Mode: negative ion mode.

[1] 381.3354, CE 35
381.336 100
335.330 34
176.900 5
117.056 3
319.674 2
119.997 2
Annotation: Best ion formula, uncertain: C24H45O3-. Eluted at 191 s.
Assigned peaks: 381.336: precursor | 335.330: C23H43O- | 117.056: C5H9O3-

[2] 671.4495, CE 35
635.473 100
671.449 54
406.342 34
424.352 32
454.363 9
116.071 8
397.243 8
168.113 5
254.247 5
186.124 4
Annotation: Best ion formula, uncertain: C38H62F3O6-. Another ion of the same compound would help confirm this. Eluted at 191 s.

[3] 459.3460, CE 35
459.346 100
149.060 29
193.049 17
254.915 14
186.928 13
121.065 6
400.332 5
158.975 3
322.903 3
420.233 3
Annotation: Tentatively Cc1c(C)c2c(c(C(=O)O)c1O)CCC(C)(CCCC(C)CCCC(C)CCCC(C)C)O2 or a related isomer (C29H48O4, [M-H]-). Likely class: Prenol lipids. Eluted at 191 s.
Assigned peaks: 459.346: precursor | 193.049: C10H9O4- | 149.060: C9H9O2- | 121.065: C8H9O-
Possible structures for C29H48O4 [M-H]- (probability): Cc1c(O)c(C)c(C(=O)O)c2c1CCC(C)(CCCC(C)CCCC(C)CCCC(C)C)O2: 0.18 | Cc1c(C)c2c(c(C(=O)O)c1O)CCC(C)(CCCC(C)CCCC(C)CCCC(C)C)O2: 0.13 | Cc1c(O)c(C(=O)O)c(C)c2c1CCC(C)(CCCC(C)CCCC(C)CCCC(C)C)O2 (in silico): 0.05 | something else: 0.64

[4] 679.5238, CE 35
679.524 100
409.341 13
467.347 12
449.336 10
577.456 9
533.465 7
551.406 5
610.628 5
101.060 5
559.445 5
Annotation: Best ion formula, uncertain: C39H71N2O7-. Eluted at 191 s.
Assigned peaks: 679.524: precursor | 577.456: C34H61N2O5- | 559.445: C34H59N2O4- | 533.465: C33H61N2O3- | 467.347: C26H47N2O5- | 449.336: C26H45N2O4- | 409.341: C24H45N2O3- | 101.060: C5H9O2-

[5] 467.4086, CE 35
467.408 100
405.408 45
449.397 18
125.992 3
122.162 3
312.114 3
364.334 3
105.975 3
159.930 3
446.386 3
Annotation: Best ion formula, uncertain: C29H55O4-. Eluted at 194 s.
Assigned peaks: 467.408: precursor | 449.397: C29H53O3- | 405.408: C28H53O-
Possible structures for C29H56O4 [M-H]- (probability): 2,2,3,3-tetramethylpentacosanedioic acid, CC(C)(CCCCCCCCCCCCCCCCCCCCCC(=O)O)C(C)(C)C(=O)O: 0.08 | nonacosanedioic acid, O=C(O)CCCCCCCCCCCCCCCCCCCCCCCCCCCC(=O)O: 0.04 | 2,3-bis(3-methylbutyl)-2-propan-2-ylhexadecanedioic acid, CC(C)CCC(CCCCCCCCCCCCC(=O)O)C(CCC(C)C)(C(=O)O)C(C)C: 0.04 | something else: 0.84

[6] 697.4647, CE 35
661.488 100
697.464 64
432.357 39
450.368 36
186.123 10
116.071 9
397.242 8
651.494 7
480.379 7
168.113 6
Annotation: Best ion formula, uncertain: C37H66ClN4O6-. Eluted at 194 s.
Assigned peaks: 697.464: precursor | 661.488: C37H65N4O6- | 186.123: C8H16N3O2- | 168.113: C8H14N3O- | 116.071: C5H10NO2-

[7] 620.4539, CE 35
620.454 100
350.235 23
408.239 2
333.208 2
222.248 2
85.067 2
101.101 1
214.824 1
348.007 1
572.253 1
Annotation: Candidate ion formulas, none certain: C36H62NO7- (score 0.29, explains 52%). Eluted at 195 s.

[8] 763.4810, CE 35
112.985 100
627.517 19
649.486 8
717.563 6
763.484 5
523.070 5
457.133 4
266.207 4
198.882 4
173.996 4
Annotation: Best ion formula, uncertain: C38H68N4NaO10-. Another ion of the same compound would help confirm this. Eluted at 197 s.
Assigned peaks: 763.484: precursor | 112.985: C2H2NaO4-

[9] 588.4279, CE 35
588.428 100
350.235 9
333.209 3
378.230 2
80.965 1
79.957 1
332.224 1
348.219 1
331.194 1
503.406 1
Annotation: Ion C32H62NO6S-, likely [M-H]- of C32H63NO6S; structure open. Likely class: Fatty Acyls. Eluted at 202 s.
Assigned peaks: 588.428: precursor | 503.406: C32H55O4- | 378.230: C18H36NO5S- | 350.235: C17H36NO4S- | 348.219: C17H34NO4S- | 333.209: C17H33O4S- | 332.224: C17H34NO3S- | 331.194: C17H31O4S- | 80.965: HO3S-
Possible structures for C32H63NO6S [M-H]- (probability): CC(C)CCCCCCCCCCCC(O)C(CS(=O)(=O)O)NC(=O)C(=O)CCCCCCCCCCC(C)C: 0.30 | CCCCCC=CCCCCCCC(O)C(=O)NC(CS(=O)(=O)O)C(O)CCCCCCCCCCCCCC: 0.26 | something else: 0.44

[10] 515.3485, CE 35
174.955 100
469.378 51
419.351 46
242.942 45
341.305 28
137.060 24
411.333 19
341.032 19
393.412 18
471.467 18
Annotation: Best ion formula, uncertain: C29H52ClO5-. Another ion of the same compound would help confirm this. Some main peaks are unassigned, so the spectrum may be mixed. Eluted at 202 s.

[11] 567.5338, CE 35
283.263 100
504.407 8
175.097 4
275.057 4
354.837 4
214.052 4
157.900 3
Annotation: Best ion formula, uncertain: C36H71O4-. Eluted at 204 s.
Assigned peaks: 283.263: C18H35O2- | 175.097: C8H15O4-

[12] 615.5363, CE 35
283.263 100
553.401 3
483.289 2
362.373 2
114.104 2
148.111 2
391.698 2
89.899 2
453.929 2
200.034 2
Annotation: Ion formula C40H71O4-; adduct and structure open. A better scan would help confirm this. Eluted at 204 s.
Assigned peaks: 283.263: C18H35O2-

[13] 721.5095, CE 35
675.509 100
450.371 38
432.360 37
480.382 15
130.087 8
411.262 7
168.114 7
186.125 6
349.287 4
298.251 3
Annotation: Best ion formula, uncertain: C39H69N4O8-. Eluted at 205 s.
Assigned peaks: 675.509: C38H67N4O6- | 432.360: C26H46N3O2- | 411.262: C20H35N4O5- | 186.125: C8H16N3O2- | 168.114: C8H14N3O- | 130.087: C6H12NO2-

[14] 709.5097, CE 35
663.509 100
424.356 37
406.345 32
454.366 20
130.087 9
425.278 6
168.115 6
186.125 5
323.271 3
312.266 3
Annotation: Best ion formula, uncertain: C38H69N4O8-. Eluted at 205 s.
Assigned peaks: 663.509: C37H67N4O6- | 425.278: C21H37N4O5- | 406.345: C24H44N3O2- | 186.125: C8H16N3O2- | 168.115: C8H14N3O- | 130.087: C6H12NO2-

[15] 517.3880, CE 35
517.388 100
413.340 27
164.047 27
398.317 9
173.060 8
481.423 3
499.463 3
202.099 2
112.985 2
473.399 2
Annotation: Candidate ion formulas, none certain: C32H53O5- (score 0.58, explains 75%). The first would be C32H54O5 as [M-H]-. Assuming C32H53O5-: main product ions: 473.399 C31H53O3-, 413.340 C28H45O2-, 173.060 C11H9O2-. Eluted at 206 s.

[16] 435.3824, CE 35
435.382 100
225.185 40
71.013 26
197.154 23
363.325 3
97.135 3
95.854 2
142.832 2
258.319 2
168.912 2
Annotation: Candidate ion formulas, none certain: C28H51O3- (score 0.80, explains 70%). The first would be C28H52O3 as [M-H]-. Assuming C28H51O3-: peaks explained: 363.325 C24H43O2-, 225.185 C14H25O2-, 197.154 C12H21O2-, 71.013 C3H3O2-. Eluted at 206 s.

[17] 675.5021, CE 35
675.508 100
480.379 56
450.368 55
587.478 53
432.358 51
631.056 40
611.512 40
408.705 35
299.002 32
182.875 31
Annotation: Best ion formula, uncertain: C38H67N4O6-. Another ion of the same compound would help confirm this. Eluted at 207 s.
Assigned peaks: 675.508: precursor | 432.358: C26H46N3O2-

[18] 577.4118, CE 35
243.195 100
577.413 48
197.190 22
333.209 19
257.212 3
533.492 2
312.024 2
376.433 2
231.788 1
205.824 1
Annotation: Candidate ion formulas, none certain: C33H58N2O4P- (score 0.09, explains 79%). Eluted at 208 s.

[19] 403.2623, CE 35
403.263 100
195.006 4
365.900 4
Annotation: Ion formula C28H35O2-; adduct and structure open. A better scan would help confirm this. Eluted at 209 s.

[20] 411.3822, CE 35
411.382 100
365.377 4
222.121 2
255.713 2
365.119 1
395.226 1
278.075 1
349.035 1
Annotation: Best ion formula, uncertain: C26H51O3-. Eluted at 210 s.

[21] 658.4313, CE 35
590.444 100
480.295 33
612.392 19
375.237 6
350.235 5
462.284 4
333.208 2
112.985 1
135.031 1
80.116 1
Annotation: Tentatively CC(C)CCCCCCCCCCCC(O)C(CS(=O)(=O)O)NC(=O)C(O)CCCCCCCCCCC(C)C or a related isomer (C32H65NO6S, [M-H+HCOONa]-). Likely class: Fatty Acyls. Another ion of the same compound would help confirm this. Eluted at 213 s.
Assigned peaks: 612.392: C31H59NNaO7S- | 590.444: C32H64NO6S-

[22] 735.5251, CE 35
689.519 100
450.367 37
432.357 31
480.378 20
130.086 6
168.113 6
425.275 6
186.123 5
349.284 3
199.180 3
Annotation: Best ion formula, uncertain: C40H71N4O8-. Eluted at 213 s.
Assigned peaks: 689.519: C39H69N4O6- | 450.367: C26H48N3O3- | 432.357: C26H46N3O2- | 425.275: C21H37N4O5- | 186.123: C8H16N3O2- | 168.113: C8H14N3O- | 130.086: C6H12NO2-

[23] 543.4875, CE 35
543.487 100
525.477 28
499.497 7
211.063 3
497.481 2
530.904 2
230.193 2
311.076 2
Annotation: Candidate ion formulas, none certain: C35H63N2O2- (score 0.87, explains 73%). Assuming C35H63N2O2-: peaks explained: 525.477 C35H61N2O-, 499.497 C34H63N2-, 497.481 C34H61N2-. Precursor loses H2O to 525.477, CO2 to 499.497. Eluted at 213 s.

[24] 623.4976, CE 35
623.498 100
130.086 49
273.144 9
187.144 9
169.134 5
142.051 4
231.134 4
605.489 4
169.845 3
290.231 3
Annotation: Candidate ion formulas, none certain: C36H67N2O6- (score 0.63, explains 94%). The first would be C36H68N2O6 as [M-H]-. Assuming C36H67N2O6-: fragment formulas: 605.489 C36H65N2O5-, 290.231 C15H32NO4-, 273.144 C12H21N2O5-, 231.134 C10H19N2O4-, 187.144 C9H19N2O2-, 169.134 C9H17N2O-, 142.051 C6H8NO3-, 130.086 C6H12NO2-. Eluted at 213 s.

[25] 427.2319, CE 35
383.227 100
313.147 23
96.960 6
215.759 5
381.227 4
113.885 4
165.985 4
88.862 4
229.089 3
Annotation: Best ion formula, uncertain: C22H35O8-. A better scan would help confirm this. Some main peaks are unassigned, so the spectrum may be mixed. Eluted at 214 s.

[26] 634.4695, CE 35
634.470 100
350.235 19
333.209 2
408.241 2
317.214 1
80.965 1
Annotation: Best ion formula, uncertain: C34H68NO7S-. Likely class: Fatty Acyls. Eluted at 217 s.
Assigned peaks: 634.470: precursor | 408.241: C19H38NO6S- | 350.235: C17H36NO4S-

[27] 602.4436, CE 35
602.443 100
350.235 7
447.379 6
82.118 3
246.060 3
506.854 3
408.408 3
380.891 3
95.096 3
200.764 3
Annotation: Best ion formula, uncertain: C33H64NO6S-. A better scan would help confirm this. Eluted at 220 s.

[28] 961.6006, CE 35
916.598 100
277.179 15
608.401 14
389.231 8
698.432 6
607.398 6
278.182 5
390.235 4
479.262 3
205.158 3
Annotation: Best ion formula, uncertain: C57H85O12-. Eluted at 221 s.
Assigned peaks: 607.398: C38H55O6- | 389.231: C23H33O5- | 277.179: C17H25O3-

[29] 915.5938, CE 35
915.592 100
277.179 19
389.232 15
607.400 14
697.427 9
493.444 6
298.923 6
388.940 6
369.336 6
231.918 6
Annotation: Tentatively CC(C)(C)c1cc(CCC(=O)OCC(CO)(COC(=O)CCc2cc(C(C)(C)C)c(O)c(C(C)(C)C)c2)COC(=O)CCc2cc(C(C)(C)C)c(O)c(C(C)(C)C)c2)cc(C(C)(C)C)c1O (C56H84O10, [M-H]-). Another ion of the same compound would help confirm this. Eluted at 221 s.
Assigned peaks: 915.592: precursor | 697.427: C41H61O9- | 607.400: C38H55O6- | 493.444: C35H57O- | 389.232: C23H33O5- | 369.336: C23H45O3- | 277.179: C17H25O3-

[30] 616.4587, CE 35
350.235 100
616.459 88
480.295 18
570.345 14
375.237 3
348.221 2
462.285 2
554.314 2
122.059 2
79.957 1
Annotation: Candidate ion formulas, none certain: C37H62NO6- (score 0.53, explains 47%). The first would be C37H63NO6 as [M-H]-. Eluted at 222 s.

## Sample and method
Organism or sample type: Homo sapiens
Acquired on: Obitrap ID-X Tribrid
Time: 219 days post-mortem
Clinical group: deceased body donor
Decomposition stage: Skeletonised
Material: tibial bone
Method: HILIC, negative ESI, metabolomics
Data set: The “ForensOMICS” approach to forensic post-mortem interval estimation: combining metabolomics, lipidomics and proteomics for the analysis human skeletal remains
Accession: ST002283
